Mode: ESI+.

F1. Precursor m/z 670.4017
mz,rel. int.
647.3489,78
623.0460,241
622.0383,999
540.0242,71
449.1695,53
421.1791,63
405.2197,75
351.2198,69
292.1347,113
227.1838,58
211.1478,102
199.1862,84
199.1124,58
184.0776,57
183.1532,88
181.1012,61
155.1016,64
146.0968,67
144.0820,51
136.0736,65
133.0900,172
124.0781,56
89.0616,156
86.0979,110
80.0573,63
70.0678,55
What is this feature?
Fragments with one fitting formula: 146.0968 C10H12N+, 144.0820 C10H10N+. Retention time: 5.0 min.

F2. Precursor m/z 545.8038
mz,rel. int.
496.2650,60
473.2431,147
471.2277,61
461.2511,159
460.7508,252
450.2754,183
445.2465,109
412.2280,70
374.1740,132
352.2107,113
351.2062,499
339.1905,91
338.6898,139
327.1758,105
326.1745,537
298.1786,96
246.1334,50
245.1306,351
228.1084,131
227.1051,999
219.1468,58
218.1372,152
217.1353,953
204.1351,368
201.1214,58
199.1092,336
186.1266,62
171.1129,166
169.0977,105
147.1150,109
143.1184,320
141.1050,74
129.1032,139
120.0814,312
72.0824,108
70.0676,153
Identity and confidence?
Fragments with one fitting formula: 129.1032 C6H13N2O+, 120.0814 C8H10N+. Commonly read as 120.0814 (phenylalanine immonium), though other structures fit. Retention time: 4.2 min.

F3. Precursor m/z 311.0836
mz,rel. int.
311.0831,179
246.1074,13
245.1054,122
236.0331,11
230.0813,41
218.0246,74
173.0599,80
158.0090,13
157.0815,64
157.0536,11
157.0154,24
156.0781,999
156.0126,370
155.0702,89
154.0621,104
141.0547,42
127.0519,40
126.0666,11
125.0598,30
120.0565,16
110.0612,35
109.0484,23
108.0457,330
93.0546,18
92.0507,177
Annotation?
[M+H]+ of C12H14N4O4S; probably Sulfadimethoxine, COc1cc(NS(=O)(=O)c2ccc(N)cc2)nc(OC)n1 or a near isomer. Retention time: 4.4 min.
Structure candidates for C12H14N4O4S [M+H]+, most likely first: Sulfadimethoxine, COc1cc(NS(=O)(=O)c2ccc(N)cc2)nc(OC)n1: 37%; Sulfadoxine, COc1ncnc(NS(=O)(=O)c2ccc(N)cc2)c1OC: 11%; sulphamoprine, COc1cc(OC)nc(NS(=O)(=O)c2ccc(N)cc2)n1: 4%; other: 48%
Peaks: 92.0507 C6H6N+; 108.0457 C6H6NO+; 141.0547 C7H9O3+; 154.0621 C6H8N3O2+; 155.0702 C8H11O3+; 156.0126 C6H6NO2S+; 156.0781 C6H10N3O2+; 218.0246 C6H8N3O4S+ (loss of C6H7N); 245.1054 C12H13N4O2+ (loss of H2O2S); 311.0831 C12H15N4O4S+ (precursor)

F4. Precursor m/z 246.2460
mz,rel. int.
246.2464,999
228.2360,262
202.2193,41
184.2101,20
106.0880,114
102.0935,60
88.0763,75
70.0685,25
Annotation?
Neutral losses: H2O to 228.2360. Retention time: 5.0 min.

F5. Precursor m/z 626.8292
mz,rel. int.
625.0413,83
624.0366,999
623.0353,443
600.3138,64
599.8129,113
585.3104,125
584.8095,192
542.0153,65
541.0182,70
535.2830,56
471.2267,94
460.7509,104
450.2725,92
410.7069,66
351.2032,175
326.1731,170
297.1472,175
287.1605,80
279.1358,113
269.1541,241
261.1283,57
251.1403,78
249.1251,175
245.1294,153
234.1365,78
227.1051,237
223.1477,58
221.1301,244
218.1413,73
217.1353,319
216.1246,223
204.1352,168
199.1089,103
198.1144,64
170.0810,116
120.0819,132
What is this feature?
Fragments with one fitting formula: 120.0819 C8H10N+. Retention time: 4.2 min.

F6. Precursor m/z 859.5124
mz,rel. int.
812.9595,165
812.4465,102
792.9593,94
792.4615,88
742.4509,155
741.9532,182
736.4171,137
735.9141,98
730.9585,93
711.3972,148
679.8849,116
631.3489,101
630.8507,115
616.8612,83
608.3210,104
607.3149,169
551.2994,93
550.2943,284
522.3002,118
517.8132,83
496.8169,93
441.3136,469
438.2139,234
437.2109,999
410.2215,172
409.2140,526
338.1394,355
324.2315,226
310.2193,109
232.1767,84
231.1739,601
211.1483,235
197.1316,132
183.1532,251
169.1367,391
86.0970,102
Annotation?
Fragments with one fitting formula: 86.0970 C5H12N+. Retention time: 5.2 min.

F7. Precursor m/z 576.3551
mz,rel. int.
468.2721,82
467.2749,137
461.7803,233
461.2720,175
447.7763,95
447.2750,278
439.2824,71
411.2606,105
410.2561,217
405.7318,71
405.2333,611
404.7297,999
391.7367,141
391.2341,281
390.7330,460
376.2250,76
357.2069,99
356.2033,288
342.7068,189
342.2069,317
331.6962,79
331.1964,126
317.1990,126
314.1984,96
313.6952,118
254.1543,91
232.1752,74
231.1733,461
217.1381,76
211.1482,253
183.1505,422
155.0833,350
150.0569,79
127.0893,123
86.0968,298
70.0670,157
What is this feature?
Fragments with one fitting formula: 86.0968 C5H12N+. Commonly read as 86.0968 (leucine or isoleucine immonium), though other structures fit. Retention time: 4.6 min.

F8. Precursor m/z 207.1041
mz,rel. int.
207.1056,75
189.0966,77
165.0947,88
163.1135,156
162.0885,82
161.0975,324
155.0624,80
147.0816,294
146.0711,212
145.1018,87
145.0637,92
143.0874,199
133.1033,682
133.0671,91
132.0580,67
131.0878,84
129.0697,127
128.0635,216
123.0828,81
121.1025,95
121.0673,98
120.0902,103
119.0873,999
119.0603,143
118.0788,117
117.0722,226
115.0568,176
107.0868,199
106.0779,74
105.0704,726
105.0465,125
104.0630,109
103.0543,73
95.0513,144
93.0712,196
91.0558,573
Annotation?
Fragments with one fitting formula: 163.1135 C11H15O+, 145.1018 C11H13+, 121.1025 C9H13+, 107.0868 C8H11+, 93.0712 C7H9+. Retention time: 4.6 min.

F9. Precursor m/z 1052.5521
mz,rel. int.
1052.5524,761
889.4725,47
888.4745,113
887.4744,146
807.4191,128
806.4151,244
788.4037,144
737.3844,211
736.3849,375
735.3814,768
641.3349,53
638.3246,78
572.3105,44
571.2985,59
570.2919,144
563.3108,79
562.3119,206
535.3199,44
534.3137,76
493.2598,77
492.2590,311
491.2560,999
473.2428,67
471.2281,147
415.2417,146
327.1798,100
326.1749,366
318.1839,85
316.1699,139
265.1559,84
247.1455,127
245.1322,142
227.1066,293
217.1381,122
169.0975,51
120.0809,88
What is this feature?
[M+H]+ of C55H73N9O12; a weak lead is CC(NC(=O)C(NC(=O)C(N)Cc1ccccc1)C(C)C)C(=O)N1CCCC1C(=O)NC(Cc1ccccc1)C(=O)N1CCCC1C(=O)NC(CCC(=O)O)C(=O)NC(C(=O)NC(Cc1ccccc1)C(=O)O)C(C)C or something close to it. Class: Carboxylic acids and derivatives. Retention time: 5.0 min.
Structure candidates for C55H73N9O12 [M+H]+, most likely first: CC(NC(=O)C(NC(=O)C(N)Cc1ccccc1)C(C)C)C(=O)N1CCCC1C(=O)NC(Cc1ccccc1)C(=O)N1CCCC1C(=O)NC(CCC(=O)O)C(=O)NC(C(=O)NC(Cc1ccccc1)C(=O)O)C(C)C: 67%; other: 33%
Peaks: 120.0809 C8H10N+; 169.0975 C8H13N2O2+; 247.1455 C14H19N2O2+; 265.1559 C14H21N2O3+; 1052.5524 C55H74N9O12+ (precursor)

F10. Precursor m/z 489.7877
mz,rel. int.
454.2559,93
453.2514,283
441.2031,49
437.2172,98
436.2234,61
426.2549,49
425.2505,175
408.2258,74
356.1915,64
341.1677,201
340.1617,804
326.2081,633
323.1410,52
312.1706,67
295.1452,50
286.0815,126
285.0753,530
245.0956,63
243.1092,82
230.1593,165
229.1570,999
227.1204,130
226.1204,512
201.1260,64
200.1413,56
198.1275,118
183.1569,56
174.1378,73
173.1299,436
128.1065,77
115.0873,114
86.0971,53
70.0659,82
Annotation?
Fragments with one fitting formula: 115.0873 C5H11N2O+, 86.0971 C5H12N+, 70.0659 C4H8N+. Retention time: 4.2 min.

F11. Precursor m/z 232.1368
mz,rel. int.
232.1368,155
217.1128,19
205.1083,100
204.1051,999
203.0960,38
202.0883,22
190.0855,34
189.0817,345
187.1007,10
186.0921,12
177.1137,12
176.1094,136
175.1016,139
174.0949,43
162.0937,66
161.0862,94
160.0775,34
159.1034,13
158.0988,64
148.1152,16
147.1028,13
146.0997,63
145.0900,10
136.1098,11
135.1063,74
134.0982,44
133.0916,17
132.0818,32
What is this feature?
Ranked ion formulas (unconfirmed): C11H22NO2S+ (46% of fragment height). Retention time: 5.2 min.

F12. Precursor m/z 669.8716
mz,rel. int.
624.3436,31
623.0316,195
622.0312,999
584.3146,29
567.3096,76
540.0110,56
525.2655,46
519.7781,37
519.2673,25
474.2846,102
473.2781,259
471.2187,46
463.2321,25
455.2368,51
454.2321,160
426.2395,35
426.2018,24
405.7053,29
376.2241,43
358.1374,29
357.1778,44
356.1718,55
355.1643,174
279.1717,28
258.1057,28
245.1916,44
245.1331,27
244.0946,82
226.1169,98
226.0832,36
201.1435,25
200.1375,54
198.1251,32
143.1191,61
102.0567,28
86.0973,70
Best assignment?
Fragments with one fitting formula: 143.1191 C7H15N2O+, 86.0973 C5H12N+. Retention time: 4.5 min.

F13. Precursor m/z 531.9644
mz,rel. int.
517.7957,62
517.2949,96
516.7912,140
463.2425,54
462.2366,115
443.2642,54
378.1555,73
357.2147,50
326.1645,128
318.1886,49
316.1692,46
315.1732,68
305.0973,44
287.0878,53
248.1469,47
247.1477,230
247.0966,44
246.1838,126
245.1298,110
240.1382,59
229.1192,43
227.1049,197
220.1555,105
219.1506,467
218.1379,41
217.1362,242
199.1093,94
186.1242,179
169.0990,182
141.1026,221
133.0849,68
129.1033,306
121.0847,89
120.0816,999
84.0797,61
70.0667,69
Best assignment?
Fragments with one fitting formula: 129.1033 C6H13N2O+, 120.0816 C8H10N+. Commonly read as 120.0816 (phenylalanine immonium), though other structures fit. Retention time: 4.4 min.

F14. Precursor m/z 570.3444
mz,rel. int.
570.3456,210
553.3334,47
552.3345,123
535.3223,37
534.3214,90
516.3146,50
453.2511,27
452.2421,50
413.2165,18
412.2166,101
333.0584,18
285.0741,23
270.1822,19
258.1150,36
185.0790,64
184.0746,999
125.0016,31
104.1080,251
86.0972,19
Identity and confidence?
Tentatively the lipid LPC 18:1;O3 (C26H52NO10P, [M+H]+). Retention time: 4.6 min.
Peaks: 104.1080 C5H14NO+; 184.0746 C5H15NO4P+; 452.2421 C20H39NO8P+; 534.3214 C26H49NO8P+ (loss of 2 H2O); 552.3345 C26H51NO9P+ (loss of H2O); 570.3456 C26H53NO10P+ (precursor)

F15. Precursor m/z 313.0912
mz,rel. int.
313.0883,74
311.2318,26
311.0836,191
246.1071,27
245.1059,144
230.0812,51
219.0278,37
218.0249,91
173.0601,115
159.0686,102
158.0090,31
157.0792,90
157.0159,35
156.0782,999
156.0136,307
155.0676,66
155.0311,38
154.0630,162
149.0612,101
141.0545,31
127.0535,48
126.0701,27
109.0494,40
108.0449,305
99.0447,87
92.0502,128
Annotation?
Best ion formula, uncertain: C14H17O8+. A better scan would help confirm this. Retention time: 4.3 min.
Peaks: 99.0447 C5H7O2+; 149.0612 C9H9O2+; 154.0630 C8H10O3+•; 173.0601 C11H9O2+

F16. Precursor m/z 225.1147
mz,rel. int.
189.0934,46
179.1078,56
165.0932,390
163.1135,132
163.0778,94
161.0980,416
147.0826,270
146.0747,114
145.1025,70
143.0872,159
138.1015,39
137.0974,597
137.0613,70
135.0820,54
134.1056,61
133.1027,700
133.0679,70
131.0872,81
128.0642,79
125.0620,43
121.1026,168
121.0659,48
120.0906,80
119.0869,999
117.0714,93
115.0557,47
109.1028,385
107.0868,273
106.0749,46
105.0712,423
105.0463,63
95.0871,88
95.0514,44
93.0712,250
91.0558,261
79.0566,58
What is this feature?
Neutral losses: C2H4O2 to 165.0932. Fragments with one fitting formula: 163.1135 C11H15O+, 145.1025 C11H13+, 137.0974 C9H13O+, 137.0613 C8H9O2+, 135.0820 C9H11O+, 121.1026 C9H13+, 119.0869 C9H11+, 117.0714 C9H9+, 107.0868 C8H11+, 105.0712 C8H9+, 93.0712 C7H9+. Retention time: 4.6 min.

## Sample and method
Source given for the study: food metagenome
Instrument: maXis
Preparation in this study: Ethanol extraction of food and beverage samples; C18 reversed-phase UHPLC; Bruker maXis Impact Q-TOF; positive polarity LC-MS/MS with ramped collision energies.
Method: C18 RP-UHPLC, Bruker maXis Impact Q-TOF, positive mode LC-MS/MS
Extract: ethanol
Material: food and beverage
Data set: Global Foodomics dataset 3500
Accession: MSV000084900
